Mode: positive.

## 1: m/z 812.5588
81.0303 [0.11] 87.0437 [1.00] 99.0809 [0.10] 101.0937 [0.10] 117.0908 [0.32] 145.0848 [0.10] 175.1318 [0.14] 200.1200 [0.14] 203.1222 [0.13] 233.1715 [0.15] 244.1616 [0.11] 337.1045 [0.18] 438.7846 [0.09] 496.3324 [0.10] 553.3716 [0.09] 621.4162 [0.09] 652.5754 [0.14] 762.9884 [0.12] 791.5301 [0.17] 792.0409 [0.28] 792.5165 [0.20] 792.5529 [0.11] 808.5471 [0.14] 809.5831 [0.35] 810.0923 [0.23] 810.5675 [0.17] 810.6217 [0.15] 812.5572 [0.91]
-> Precursor loses HF to 792.5529. Small ions: 99.0809 C6H11O+, 87.0437 C4H7O2+. Retention 541 s.

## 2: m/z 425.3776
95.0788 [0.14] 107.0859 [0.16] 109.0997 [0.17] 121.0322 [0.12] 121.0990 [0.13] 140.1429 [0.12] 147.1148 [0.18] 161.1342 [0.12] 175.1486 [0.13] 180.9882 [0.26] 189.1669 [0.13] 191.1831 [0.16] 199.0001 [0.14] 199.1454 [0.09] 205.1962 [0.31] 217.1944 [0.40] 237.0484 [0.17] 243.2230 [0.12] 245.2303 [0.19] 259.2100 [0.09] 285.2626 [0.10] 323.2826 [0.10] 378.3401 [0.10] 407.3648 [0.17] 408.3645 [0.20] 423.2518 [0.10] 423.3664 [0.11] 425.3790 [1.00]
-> Assigned ions: 407.3648 C30H47+, 217.1944 C16H25+, 175.1486 C13H19+, 107.0859 C8H11+. Ion formula C30H49O+; adduct and structure open. Some main peaks are unassigned, so the spectrum may be mixed. Retention 542 s.

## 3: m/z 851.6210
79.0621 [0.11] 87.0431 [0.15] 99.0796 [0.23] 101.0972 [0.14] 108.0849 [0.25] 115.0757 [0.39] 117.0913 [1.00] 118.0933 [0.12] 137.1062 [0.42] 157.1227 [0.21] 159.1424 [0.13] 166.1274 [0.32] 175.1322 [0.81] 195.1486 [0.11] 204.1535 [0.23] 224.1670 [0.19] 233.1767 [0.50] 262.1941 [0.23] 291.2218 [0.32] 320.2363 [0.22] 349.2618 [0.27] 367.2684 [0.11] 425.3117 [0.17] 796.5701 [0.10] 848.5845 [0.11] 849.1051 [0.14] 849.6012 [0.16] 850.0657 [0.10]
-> Small ions: 157.1227 C9H17O2+, 137.1062 C8H13N2+, 117.0913 C6H13O2+, 115.0757 C6H11O2+, 87.0431 C4H7O2+. Retention 546 s.

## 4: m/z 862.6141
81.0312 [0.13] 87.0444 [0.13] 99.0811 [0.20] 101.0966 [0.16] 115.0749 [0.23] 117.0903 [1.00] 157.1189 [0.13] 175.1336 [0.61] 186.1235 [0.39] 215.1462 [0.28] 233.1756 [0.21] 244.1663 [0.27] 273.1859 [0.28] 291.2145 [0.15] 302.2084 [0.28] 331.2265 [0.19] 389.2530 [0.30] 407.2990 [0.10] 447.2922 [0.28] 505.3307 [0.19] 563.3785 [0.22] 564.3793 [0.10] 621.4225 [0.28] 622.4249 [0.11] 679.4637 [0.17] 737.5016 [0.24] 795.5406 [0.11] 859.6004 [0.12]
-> Small ions: 101.0966 C6H13O+, 99.0811 C6H11O+, 87.0444 C4H7O2+. Retention 546 s.

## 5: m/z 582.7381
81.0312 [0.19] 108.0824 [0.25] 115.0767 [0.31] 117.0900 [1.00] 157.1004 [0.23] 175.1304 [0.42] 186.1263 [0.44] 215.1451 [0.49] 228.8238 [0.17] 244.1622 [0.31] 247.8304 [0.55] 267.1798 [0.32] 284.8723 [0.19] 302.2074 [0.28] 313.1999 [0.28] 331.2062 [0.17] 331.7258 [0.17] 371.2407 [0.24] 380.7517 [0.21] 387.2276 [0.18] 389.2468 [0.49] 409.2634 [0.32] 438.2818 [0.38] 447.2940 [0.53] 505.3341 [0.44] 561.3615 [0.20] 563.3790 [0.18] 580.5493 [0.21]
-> Small ions: 157.1004 C12H13+. Retention 548 s.

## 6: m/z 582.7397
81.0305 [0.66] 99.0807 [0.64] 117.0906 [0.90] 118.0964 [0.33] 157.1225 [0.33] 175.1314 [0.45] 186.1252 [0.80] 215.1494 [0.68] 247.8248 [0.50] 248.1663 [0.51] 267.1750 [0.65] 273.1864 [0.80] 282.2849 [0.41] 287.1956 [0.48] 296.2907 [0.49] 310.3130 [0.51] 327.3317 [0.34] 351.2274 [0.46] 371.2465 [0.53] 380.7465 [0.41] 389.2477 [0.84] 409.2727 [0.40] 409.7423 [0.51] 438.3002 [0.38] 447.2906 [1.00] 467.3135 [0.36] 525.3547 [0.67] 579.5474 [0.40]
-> Small ions: 157.1225 C9H17O2+, 99.0807 C6H11O+. Retention 547 s.

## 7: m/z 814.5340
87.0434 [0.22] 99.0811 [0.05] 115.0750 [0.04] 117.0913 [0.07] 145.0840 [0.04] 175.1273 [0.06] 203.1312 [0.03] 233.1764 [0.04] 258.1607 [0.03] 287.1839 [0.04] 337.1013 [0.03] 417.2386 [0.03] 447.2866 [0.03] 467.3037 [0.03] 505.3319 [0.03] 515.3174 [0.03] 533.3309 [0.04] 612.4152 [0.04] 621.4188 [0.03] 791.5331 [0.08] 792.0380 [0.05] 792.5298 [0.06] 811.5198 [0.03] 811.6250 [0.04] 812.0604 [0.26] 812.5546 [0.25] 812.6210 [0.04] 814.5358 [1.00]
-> Small ions: 117.0913 C6H13O2+, 99.0811 C6H11O+, 87.0434 C4H7O2+. Retention 541 s.

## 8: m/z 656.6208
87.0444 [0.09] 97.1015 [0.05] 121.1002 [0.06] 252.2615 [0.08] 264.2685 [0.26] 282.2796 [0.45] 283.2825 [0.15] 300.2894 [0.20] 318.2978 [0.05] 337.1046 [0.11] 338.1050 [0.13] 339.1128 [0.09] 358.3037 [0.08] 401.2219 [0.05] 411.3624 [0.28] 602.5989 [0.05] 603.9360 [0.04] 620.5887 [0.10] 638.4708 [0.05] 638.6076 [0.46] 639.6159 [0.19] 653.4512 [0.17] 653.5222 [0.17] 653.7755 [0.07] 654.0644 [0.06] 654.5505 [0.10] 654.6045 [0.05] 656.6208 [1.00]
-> Precursor loses H2O to 638.6076. Assigned ions: 638.6076 C40H80NO4+, 300.2894 C18H38NO2+, 282.2796 C18H36NO+, 264.2685 C18H34N+, 121.1002 C9H13+, 87.0444 C4H7O2+. Tentatively the lipid Cer 40:0;O4 (C40H81NO5, [M+H]+). Retention 544 s.

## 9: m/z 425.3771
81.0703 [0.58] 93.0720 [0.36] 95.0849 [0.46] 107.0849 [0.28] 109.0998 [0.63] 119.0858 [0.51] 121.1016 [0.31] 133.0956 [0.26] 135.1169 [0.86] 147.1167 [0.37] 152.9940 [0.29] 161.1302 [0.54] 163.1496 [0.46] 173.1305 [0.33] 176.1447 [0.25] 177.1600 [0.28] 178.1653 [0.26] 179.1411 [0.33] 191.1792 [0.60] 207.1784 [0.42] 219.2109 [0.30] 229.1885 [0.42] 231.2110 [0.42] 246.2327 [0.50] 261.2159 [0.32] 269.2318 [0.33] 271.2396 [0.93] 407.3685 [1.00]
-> Small ions: 147.1167 C11H15+, 135.1169 C10H15+, 121.1016 C9H13+, 119.0858 C9H11+, 107.0849 C8H11+, 95.0849 C7H11+, 81.0703 C6H9+. Retention 540 s.

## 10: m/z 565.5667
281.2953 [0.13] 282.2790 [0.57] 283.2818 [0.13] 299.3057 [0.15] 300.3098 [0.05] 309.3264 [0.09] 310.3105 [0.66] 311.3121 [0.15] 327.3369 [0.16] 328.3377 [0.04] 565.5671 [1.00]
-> Main product ions: 327.3369 C20H43N2O+, 310.3105 C20H40NO+, 299.3057 C18H39N2O+, 282.2790 C18H36NO+. [M+H]+ of C36H72N2O2; probably N-[2-(hexadecanoylamino)ethyl]octadecanamide, CCCCCCCCCCCCCCCCCC(=O)NCCNC(=O)CCCCCCCCCCCCCCC or a near isomer. Estimated probability 0.72. Retention 540 s.
Possible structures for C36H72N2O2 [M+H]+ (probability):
N-[2-(hexadecanoylamino)ethyl]octadecanamide, CCCCCCCCCCCCCCCCCC(=O)NCCNC(=O)CCCCCCCCCCCCCCC, p=72%
not listed, p=28%

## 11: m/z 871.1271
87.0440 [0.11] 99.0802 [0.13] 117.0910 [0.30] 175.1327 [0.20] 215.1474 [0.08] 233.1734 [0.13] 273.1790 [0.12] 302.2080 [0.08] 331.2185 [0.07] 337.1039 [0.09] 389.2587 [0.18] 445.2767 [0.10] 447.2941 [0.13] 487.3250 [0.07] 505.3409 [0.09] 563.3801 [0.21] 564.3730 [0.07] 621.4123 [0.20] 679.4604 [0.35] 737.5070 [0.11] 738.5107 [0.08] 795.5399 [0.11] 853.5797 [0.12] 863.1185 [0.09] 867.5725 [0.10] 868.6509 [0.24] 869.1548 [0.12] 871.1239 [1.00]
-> Small ions: 117.0910 C6H13O2+, 87.0440 C4H7O2+. Retention 546 s.

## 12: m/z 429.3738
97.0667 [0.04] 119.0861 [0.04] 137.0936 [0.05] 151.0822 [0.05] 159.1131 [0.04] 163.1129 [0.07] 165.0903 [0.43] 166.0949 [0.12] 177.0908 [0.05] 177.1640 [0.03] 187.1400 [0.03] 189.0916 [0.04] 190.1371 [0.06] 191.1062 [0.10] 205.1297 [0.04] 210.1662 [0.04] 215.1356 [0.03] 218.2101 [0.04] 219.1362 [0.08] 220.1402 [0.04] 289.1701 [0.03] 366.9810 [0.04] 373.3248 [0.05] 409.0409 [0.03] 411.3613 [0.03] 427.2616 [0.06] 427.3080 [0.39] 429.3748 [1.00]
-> Peaks explained: 191.1062 C12H15O2+, 177.0908 C11H13O2+, 165.0903 C10H13O2+. Tentative composition C29H49O2+. Retention 545 s.

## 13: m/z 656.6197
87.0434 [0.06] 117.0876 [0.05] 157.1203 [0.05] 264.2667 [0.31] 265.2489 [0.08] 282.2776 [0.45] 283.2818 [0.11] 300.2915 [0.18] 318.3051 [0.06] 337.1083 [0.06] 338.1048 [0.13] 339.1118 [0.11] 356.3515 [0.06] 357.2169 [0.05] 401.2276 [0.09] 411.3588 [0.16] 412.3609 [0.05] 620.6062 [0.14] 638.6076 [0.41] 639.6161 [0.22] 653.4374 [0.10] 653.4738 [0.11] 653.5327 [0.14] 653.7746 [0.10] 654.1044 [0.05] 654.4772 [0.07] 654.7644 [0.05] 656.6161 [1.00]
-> Precursor loses H2O to 638.6076. Ion formula C40H82NO5+; adduct and structure open. This scan alone may not settle the call. Retention 543 s.

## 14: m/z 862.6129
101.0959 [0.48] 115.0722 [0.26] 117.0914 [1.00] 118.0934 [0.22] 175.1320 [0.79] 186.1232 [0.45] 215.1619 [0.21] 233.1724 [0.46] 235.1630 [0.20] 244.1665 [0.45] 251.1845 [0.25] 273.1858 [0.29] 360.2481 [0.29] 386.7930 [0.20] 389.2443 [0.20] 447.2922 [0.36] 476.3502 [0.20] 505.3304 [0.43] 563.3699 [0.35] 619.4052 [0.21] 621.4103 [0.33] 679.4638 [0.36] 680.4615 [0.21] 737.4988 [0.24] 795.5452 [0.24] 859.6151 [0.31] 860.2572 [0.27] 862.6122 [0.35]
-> Small ions: 117.0914 C6H13O2+. Retention 544 s.

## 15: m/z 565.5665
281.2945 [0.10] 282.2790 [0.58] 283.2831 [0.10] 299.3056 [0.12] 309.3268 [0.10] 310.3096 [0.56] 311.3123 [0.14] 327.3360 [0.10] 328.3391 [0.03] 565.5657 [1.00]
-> Fragments: 327.3360 C20H43N2O+, 310.3096 C20H40NO+, 309.3268 C20H41N2+, 299.3056 C18H39N2O+, 282.2790 C18H36NO+, 281.2945 C18H37N2+. [M+H]+ of C36H72N2O2; probably N-[2-(hexadecanoylamino)ethyl]octadecanamide, CCCCCCCCCCCCCCCCCC(=O)NCCNC(=O)CCCCCCCCCCCCCCC or a near isomer. Likely class: Fatty Acyls. Estimated probability 0.73. Retention 541 s.
Possible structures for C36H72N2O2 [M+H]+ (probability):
N-[2-(hexadecanoylamino)ethyl]octadecanamide, CCCCCCCCCCCCCCCCCC(=O)NCCNC(=O)CCCCCCCCCCCCCCC, p=73%
not listed, p=27%

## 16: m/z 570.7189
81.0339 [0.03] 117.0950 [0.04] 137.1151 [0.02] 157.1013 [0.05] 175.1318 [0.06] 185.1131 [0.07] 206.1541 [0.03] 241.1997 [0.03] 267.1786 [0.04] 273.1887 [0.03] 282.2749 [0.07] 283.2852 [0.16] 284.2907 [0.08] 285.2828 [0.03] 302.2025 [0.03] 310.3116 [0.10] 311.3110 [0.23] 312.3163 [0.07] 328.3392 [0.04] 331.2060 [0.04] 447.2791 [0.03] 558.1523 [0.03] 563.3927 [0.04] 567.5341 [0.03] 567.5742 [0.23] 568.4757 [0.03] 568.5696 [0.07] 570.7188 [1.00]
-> Small ions: 157.1013 C12H13+, 81.0339 C5H5O+. Retention 540 s.

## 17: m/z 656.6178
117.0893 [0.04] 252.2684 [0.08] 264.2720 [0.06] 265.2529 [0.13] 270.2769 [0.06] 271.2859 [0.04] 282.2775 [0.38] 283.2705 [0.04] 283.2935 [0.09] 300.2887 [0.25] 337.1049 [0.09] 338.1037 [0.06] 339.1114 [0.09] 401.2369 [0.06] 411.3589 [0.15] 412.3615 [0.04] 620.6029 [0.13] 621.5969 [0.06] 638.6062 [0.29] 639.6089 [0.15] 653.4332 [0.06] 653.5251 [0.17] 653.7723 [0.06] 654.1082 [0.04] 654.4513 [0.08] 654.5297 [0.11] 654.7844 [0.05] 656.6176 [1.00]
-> Precursor loses H2O to 638.6062. Fragment formulas: 638.6062 C40H80NO4+, 300.2887 C18H38NO2+, 282.2775 C18H36NO+. C40H82NO5+; most likely C40H81NO5 as [M+H]+. No structure assigned. Retention 543 s.

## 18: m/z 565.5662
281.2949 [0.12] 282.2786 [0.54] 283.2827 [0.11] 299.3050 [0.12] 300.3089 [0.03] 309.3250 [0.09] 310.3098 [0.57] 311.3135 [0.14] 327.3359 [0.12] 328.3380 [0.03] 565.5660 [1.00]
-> Peaks explained: 327.3359 C20H43N2O+, 310.3098 C20H40NO+, 299.3050 C18H39N2O+, 282.2786 C18H36NO+. [M+H]+ of C36H72N2O2; probably N-[2-(hexadecanoylamino)ethyl]octadecanamide, CCCCCCCCCCCCCCCCCC(=O)NCCNC(=O)CCCCCCCCCCCCCCC or a near isomer. Likely class: Fatty Acyls. Estimated probability 0.73. Retention 541 s.
Possible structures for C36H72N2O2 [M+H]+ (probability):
N-[2-(hexadecanoylamino)ethyl]octadecanamide, CCCCCCCCCCCCCCCCCC(=O)NCCNC(=O)CCCCCCCCCCCCCCC, p=73%
not listed, p=27%

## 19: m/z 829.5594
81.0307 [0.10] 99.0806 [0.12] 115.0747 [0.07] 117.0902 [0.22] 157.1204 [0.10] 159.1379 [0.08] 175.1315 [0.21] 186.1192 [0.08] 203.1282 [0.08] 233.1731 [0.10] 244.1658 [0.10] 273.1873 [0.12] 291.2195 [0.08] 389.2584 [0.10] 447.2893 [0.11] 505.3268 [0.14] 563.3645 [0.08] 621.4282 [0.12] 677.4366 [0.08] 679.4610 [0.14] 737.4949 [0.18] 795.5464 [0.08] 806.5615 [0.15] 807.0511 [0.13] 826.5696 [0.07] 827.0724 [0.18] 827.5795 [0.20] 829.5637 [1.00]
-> Small ions: 159.1379 C9H19O2+, 99.0806 C6H11O+. Retention 543 s.

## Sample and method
Organism or sample type: Homo sapiens
Instrument: maXis
Sample: material: feces
Dataset: Danone fermentation study
